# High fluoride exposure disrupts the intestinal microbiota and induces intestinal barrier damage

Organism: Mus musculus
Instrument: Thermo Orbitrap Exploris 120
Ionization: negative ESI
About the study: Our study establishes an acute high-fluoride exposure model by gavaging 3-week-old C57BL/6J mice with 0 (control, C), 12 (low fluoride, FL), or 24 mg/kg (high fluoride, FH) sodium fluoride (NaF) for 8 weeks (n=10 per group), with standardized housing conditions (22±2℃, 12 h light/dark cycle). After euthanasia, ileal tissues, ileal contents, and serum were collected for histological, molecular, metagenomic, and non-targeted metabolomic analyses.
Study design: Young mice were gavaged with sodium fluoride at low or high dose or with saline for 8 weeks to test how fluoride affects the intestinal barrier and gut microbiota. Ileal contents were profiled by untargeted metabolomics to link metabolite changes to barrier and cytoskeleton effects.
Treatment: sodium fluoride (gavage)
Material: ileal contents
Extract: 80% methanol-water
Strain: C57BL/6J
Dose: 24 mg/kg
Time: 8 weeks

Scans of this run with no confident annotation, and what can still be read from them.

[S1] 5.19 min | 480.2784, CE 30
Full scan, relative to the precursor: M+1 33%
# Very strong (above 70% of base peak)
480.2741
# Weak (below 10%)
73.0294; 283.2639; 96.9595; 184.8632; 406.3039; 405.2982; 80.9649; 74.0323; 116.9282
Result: Ranked ion formulas (unconfirmed): C26H42NO5S- 0.32. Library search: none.

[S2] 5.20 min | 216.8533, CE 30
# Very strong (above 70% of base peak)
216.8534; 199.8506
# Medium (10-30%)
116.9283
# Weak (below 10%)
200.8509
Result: Reads as inorganic or metal-containing ion.

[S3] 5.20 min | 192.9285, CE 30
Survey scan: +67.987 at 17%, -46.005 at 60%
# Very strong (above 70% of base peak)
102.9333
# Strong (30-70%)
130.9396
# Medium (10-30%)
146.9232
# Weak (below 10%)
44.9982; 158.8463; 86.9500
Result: Reads as inorganic or metal-containing ion.

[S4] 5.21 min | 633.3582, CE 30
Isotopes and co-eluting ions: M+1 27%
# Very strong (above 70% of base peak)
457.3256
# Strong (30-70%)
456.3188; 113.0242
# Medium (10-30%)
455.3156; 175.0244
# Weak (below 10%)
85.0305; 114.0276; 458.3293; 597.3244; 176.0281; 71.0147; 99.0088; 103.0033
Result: Mass differences fit C6H8O6 to 457.3256. Formula: undetermined. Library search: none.

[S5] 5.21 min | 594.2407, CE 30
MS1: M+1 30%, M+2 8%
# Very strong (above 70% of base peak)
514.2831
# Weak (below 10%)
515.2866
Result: Likely formula C26H45NO10S2 ([M-H]-, ion C26H44NO10S2-). Likely class: Steroids and steroid derivatives.
Annotated peaks: 514.2831: C26H44NO7S- (SO3 lost)
Chance of each structure for C26H45NO10S2 [M-H]-: CC(CCC(=O)NCCS(=O)(=O)O)C1CCC2C3C(OS(=O)(=O)O)CC4CC(O)CCC4(C)C3CC(O)C12C (12%); CC(CCC(=O)NCCS(=O)(=O)O)C1CCC2C3C(OS(=O)(=O)O)C(O)C4CC(O)CCC4(C)C3CCC12C (10%); 3-Sulfocholyltaurine, CC(CCC(=O)NCCS(=O)(=O)O)C1CCC2C3C(O)CC4CC(OS(=O)(=O)O)CCC4(C)C3CC(O)C12C (10%); not listed (68%)

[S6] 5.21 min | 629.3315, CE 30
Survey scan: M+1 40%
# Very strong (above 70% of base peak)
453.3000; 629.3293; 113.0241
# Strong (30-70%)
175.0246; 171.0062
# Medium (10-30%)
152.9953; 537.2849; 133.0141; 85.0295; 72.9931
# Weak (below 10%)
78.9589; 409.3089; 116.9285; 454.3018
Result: Best ion formula, uncertain: C35H49O10-.
Annotated peaks: 72.9931: C2HO3-; 85.0295: C4H5O2-; 113.0241: C5H5O3-; 133.0141: C4H5O5-; 175.0246: C6H7O6-; 453.3000: C29H41O4- (C6H8O6 lost); 537.2849: C32H41O7- (C3H8O3 lost); 629.3293: precursor

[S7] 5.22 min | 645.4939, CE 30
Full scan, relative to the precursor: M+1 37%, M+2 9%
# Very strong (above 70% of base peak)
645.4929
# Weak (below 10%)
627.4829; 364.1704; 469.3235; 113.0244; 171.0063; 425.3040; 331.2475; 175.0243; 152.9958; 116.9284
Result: Likely formula C36H70O9 ([M-H]-, ion C36H69O9-). A better scan would help confirm this.
Annotated peaks: 113.0244: C5H5O3-; 175.0243: C6H7O6-; 331.2475: C18H35O5-; 627.4829: C36H67O8- (H2O lost); 645.4929: precursor
Chance of each structure for C36H70O9 [M-H]-: O=C(O)CCCCCCCC(O)C(O)CCCCCCCCOC(=O)CCCCCCCC(O)C(O)CCCCCCCCO (17%); O=C(O)CCCCCCCC(OC(CCCCCCCC(=O)O)C(O)CCCCCCCCO)C(O)CCCCCCCCO (in silico) (3%); not listed (80%)

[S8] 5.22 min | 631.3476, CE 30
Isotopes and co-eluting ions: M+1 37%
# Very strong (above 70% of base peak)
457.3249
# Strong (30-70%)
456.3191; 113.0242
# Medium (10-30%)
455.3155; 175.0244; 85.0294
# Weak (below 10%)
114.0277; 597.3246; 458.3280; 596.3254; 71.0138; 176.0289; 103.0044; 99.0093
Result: Likely formula C35H52O10 ([M-H]-, ion C35H51O10-). Some main peaks are unassigned, so the spectrum may be mixed.
